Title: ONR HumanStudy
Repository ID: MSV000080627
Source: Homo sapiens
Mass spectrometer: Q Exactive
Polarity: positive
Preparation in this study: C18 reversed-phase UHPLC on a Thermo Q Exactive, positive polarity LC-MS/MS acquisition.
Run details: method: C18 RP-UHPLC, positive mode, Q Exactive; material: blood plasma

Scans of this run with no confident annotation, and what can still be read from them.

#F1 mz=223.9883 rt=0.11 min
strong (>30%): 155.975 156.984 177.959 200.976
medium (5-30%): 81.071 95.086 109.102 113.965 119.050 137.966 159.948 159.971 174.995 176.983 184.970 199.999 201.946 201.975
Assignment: Likely inorganic or metal-containing ion. Confidence 0.80.

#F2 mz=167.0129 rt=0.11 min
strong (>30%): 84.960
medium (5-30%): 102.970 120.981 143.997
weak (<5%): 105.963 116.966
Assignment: Likely inorganic or metal-containing ion. Confidence 0.80.

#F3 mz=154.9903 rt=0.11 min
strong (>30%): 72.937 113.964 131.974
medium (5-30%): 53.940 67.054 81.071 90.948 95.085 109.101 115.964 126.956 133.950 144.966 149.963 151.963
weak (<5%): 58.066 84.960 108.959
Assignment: Likely inorganic or metal-containing ion. Confidence 0.80.

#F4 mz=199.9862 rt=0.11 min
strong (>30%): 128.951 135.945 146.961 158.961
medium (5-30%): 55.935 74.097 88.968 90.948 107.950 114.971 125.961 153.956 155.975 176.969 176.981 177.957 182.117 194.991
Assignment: Likely inorganic or metal-containing ion. Confidence 0.80.

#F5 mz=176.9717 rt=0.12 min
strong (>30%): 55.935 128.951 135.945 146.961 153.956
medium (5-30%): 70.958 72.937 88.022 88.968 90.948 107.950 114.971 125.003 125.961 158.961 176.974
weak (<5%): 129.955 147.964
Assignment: Likely inorganic or metal-containing ion. Confidence 0.80.

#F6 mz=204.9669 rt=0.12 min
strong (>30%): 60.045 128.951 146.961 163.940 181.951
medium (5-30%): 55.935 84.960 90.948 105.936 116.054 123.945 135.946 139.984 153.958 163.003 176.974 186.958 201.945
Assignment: Likely inorganic or metal-containing ion. Confidence 0.80.

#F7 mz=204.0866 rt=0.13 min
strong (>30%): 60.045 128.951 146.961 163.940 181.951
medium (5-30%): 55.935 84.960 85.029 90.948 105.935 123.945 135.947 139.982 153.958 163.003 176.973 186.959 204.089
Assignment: Best ion formula, uncertain: C8H14NO5+. This spectrum alone may not be enough to confirm it. Some main peaks are unassigned, so the spectrum may be mixed.

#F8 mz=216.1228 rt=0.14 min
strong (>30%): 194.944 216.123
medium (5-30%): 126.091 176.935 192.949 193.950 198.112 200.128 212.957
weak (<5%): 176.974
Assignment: Best ion formula, uncertain: C10H18NO4+. This scan alone may not settle the call. Some main peaks are unassigned, so the spectrum may be mixed.

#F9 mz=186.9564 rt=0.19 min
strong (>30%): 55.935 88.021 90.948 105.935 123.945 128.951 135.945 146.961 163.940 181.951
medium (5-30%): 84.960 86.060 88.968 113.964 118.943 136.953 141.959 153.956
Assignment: Likely inorganic or metal-containing ion. Confidence 0.80.

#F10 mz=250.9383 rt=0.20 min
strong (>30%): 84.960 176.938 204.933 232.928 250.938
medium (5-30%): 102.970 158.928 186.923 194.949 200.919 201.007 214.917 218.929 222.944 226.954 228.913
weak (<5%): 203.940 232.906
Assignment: Likely inorganic or metal-containing ion. Confidence 0.80.

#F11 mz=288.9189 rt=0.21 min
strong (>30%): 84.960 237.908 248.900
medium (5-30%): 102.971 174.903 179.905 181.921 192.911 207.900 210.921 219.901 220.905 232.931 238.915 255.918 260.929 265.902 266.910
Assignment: Likely inorganic or metal-containing ion. Confidence 0.80.

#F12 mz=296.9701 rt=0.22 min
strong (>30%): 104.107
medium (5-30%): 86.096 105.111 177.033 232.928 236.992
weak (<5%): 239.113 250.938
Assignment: Likely inorganic or metal-containing ion. This scan alone may not settle the call. Confidence 0.76.

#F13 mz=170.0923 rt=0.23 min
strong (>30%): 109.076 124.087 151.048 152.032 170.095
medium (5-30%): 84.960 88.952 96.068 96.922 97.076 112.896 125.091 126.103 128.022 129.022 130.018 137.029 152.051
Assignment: Neutral losses: CO2 to 126.103, CH2O2 to 124.087. Small ions: 109.076 C6H9N2+, 97.076 C5H9N2+. No formula scored well. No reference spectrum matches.

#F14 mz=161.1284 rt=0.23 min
strong (>30%): 60.081 [C3H10N+ (loss of C4H7NO2)] 103.039
medium (5-30%): 84.081 [C5H10N+ (loss of C2H7NO2)] 85.028 [C4H5O2+ (loss of C3H12N2)] 102.091 [C5H12NO+ (loss of C2H5NO)] 130.086 [C6H12NO2+ (loss of CH5N)]
weak (<5%): 84.960
Assignment: Best ion formula, uncertain: C7H17N2O2+. Confidence 0.59.

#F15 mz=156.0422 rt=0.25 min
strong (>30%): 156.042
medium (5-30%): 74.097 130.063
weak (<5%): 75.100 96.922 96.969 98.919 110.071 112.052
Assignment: Neutral losses: CO2 to 112.052. No formula scored well. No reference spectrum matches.

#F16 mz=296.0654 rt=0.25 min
strong (>30%): 104.107 [C5H14NO+ (loss of C3H6KO5P)] 112.896
medium (5-30%): 86.096 [C5H12N+] 98.919 105.110 125.021 160.034 180.905 184.094 236.992 [C5H11KO6P+ (loss of C3H9N)] 296.065 [precursor]
weak (<5%): 162.050
Assignment: Tentatively Glycero-3-phosphocholine, C[N+](C)(C)CCOP(=O)([O-])OCC(O)CO (C8H20NO6P, [M+K]+). This ion alone may not settle the call. Confidence 0.56.

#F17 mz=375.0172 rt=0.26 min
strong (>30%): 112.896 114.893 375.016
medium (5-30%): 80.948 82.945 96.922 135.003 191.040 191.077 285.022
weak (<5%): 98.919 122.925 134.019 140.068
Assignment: Likely inorganic or metal-containing ion. Confidence 0.80.

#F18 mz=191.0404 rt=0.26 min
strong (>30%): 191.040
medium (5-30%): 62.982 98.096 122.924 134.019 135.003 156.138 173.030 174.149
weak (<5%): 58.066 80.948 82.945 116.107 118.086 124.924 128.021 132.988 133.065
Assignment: Neutral losses: H2O to 173.030. No formula scored well. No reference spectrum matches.

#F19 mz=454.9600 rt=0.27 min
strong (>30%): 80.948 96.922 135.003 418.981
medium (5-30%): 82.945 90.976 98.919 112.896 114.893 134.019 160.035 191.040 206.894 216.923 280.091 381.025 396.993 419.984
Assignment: Likely inorganic or metal-containing ion. Confidence 0.80.

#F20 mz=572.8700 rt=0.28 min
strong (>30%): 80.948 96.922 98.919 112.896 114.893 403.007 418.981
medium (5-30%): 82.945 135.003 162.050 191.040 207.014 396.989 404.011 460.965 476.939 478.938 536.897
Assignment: Likely inorganic or metal-containing ion. Confidence 0.80.

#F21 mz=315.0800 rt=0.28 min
strong (>30%): 136.048 315.079 [precursor]
medium (5-30%): 80.948 140.068 [C5H11NNaO2+ (loss of C5H5NO6)] 182.042 [C6H9NNaO4+ (loss of C4H7NO4)] 191.040 257.074 [C8H14N2NaO6+ (loss of C2H2O2)]
weak (<5%): 82.945 112.896 135.003 [C2H3N2O5+ (loss of C8H13NaO3)]
Assignment: Likely EDTA, O=C(O)CN(CCN(CC(=O)O)CC(=O)O)CC(=O)O (C10H16N2O8, [M+Na]+). Class: Carboxylic acids and derivatives. Confidence 0.83.
Structure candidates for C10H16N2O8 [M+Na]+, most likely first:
0.83 EDTA, O=C(O)CN(CCN(CC(=O)O)CC(=O)O)CC(=O)O
0.03 O=CC(O)N(CCN(CC(=O)O)CC(=O)O)CC(=O)O
0.14 something else

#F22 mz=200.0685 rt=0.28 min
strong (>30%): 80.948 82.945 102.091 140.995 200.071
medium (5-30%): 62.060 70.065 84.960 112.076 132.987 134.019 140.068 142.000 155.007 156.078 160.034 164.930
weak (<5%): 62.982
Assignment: Neutral losses: CO2 to 156.078, C3H9N to 140.995, H3PO4 to 102.091. Small ions: 70.065 C4H8N+, 62.060 C2H8NO+. No formula scored well. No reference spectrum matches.

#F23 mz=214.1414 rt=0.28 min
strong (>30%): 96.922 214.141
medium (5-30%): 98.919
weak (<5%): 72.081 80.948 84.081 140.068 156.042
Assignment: Composition C9H21NNaO3+; not identified further. This ion alone may not settle the call.

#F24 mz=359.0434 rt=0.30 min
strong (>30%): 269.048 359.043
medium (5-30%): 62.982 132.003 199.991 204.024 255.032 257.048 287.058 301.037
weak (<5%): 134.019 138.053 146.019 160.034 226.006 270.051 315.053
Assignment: Candidate ion formulas, none certain: C15H11N4O5S+ (score 0.10, explains 95%). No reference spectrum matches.

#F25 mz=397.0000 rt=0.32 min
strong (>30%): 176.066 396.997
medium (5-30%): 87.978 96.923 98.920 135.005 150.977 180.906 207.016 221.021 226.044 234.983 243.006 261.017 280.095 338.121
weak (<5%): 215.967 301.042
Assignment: Likely inorganic or metal-containing ion. This scan alone may not settle the call. Confidence 0.71.
